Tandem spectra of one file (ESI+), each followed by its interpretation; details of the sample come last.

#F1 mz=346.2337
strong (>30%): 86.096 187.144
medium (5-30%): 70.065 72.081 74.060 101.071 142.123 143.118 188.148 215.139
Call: Tentatively Thr-Leu-Ile, CCC(C)C(NC(=O)C(CC(C)C)NC(=O)C(N)C(C)O)C(=O)O or a related isomer (C16H31N3O5, [M+H]+). Likely class: Polypeptides. (p = 0.52). RT = 127 s.
Ranked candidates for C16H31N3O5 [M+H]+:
- Thr-Ile-Ile, CCC(C)C(NC(=O)C(NC(=O)C(N)C(C)O)C(C)CC)C(=O)O (13%)
- Thr-Ile-Leu, CCC(C)C(NC(=O)C(N)C(C)O)C(=O)NC(CC(C)C)C(=O)O (7%)
- Thr-Leu-Ile, CCC(C)C(NC(=O)C(CC(C)C)NC(=O)C(N)C(C)O)C(=O)O (5%)
- not listed (75%)
Peak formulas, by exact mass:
- 215.139 = C10H19N2O3+
- 187.144 = C9H19N2O2+
- 143.118 = C7H15N2O+
- 142.123 = C8H16NO+
- 101.071 = C4H9N2O+
- 86.096 = C5H12N+
- 74.060 = C3H8NO+
- 72.081 = C4H10N+
- 70.065 = C4H8N+

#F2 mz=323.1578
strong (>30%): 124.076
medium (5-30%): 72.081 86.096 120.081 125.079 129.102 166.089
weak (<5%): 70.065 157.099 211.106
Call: Tentative composition C16H23N2O5+. (p = 0.70). RT = 128 s.
Peak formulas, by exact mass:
- 129.102 = C6H13N2O+
- 124.076 = C7H10NO+
- 120.081 = C8H10N+
- 86.096 = C5H12N+
- 72.081 = C4H10N+
- 70.065 = C4H8N+

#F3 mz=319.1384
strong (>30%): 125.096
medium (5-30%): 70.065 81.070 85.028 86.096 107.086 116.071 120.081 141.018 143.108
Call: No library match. No formula scored well. Low-mass fragments fit 120.081 C8H10N+, 116.071 C5H10NO2+, 107.086 C8H11+, 86.096 C5H12N+, 85.028 C4H5O2+, 81.070 C6H9+, 70.065 C4H8N+. Possible markers: 86.096 (leucine or isoleucine immonium), 70.065 (proline immonium). RT = 129 s

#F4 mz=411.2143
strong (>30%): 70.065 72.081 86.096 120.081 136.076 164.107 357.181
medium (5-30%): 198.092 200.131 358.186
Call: Likely formula C20H30N2O7 ([M+H]+, ion C20H31N2O7+). A better scan would help confirm this. (p = 0.73). RT = 129 s.
Peak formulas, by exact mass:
- 357.181 = C20H25N2O4+
- 200.131 = C13H16N2+•
- 198.092 = C13H12NO+
- 164.107 = C10H14NO+
- 136.076 = C8H10NO+
- 120.081 = C8H10N+
- 86.096 = C5H12N+
- 72.081 = C4H10N+
- 70.065 = C4H8N+

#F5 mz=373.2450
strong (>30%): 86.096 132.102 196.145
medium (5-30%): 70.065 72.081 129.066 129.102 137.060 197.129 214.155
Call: Tentatively Gln-Leu-Ile, CCC(C)C(NC(=O)C(CC(C)C)NC(=O)C(N)CCC(N)=O)C(=O)O or a related isomer (C17H32N4O5, [M+H]+). (p = 0.52). RT = 130 s.
Ranked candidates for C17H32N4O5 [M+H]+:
- Gln-Ile-Leu, CCC(C)C(NC(=O)C(N)CCC(N)=O)C(=O)NC(CC(C)C)C(=O)O (8%)
- Gln-Leu-Ile, CCC(C)C(NC(=O)C(CC(C)C)NC(=O)C(N)CCC(N)=O)C(=O)O (5%)
- Gln-Leu-Leu, CC(C)CC(NC(=O)C(CC(C)C)NC(=O)C(N)CCC(N)=O)C(=O)O (5%)
- not listed (82%)
Peak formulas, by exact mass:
- 214.155 = C10H20N3O2+
- 197.129 = C10H17N2O2+
- 196.145 = C10H18N3O+
- 137.060 = C8H9O2+
- 132.102 = C6H14NO2+
- 129.102 = C6H13N2O+
- 129.066 = C5H9N2O2+
- 86.096 = C5H12N+
- 72.081 = C4H10N+
- 70.065 = C4H8N+

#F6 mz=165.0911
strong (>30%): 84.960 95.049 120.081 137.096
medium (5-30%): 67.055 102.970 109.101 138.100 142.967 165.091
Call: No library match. No formula scored well. Neutral losses: CO to 137.096. Low-mass fragments fit 120.081 C8H10N+, 109.101 C8H13+, 67.055 C5H7+. Possible markers: 120.081 (phenylalanine immonium). RT = 131 s

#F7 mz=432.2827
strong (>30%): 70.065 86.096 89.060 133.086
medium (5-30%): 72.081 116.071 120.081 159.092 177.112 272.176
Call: Tentative composition C18H42NO10+. A better scan would help confirm this. (p = 0.72). RT = 132 s.
Peak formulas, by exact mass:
- 177.112 = C8H17O4+
- 133.086 = C6H13O3+
- 89.060 = C4H9O2+

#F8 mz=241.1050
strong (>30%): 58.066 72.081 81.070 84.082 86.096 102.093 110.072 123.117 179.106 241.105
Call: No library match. No formula scored well. Low-mass fragments fit 86.096 C5H12N+, 84.082 C5H10N+, 81.070 C6H9+, 72.081 C4H10N+, 58.066 C3H8N+. Possible markers: 86.096 (leucine or isoleucine immonium), 84.082 (lysine or pipecolate immonium). RT = 132 s

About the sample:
Organism: Mus musculus
Acquired on: Q-Exactive
Study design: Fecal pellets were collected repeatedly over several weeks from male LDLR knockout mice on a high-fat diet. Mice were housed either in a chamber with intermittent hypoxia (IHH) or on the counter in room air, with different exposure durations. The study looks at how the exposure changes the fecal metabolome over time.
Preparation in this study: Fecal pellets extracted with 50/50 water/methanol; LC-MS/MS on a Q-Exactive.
Latitude and longitude as deposited: 32.84 N, 117.26 W
Treatment: intermittent hypoxia (IHH)
Medium: high-fat diet
Genotype: LDLR knockout
Cage: 2
Material: feces
Setting: In chamber
Extract: 50/50 water/methanol
Time: collection 11
Dose: 8 weeks
Dataset: Mouse Fecal Metabolites
Keywords: Mouse, Fecal, Feces
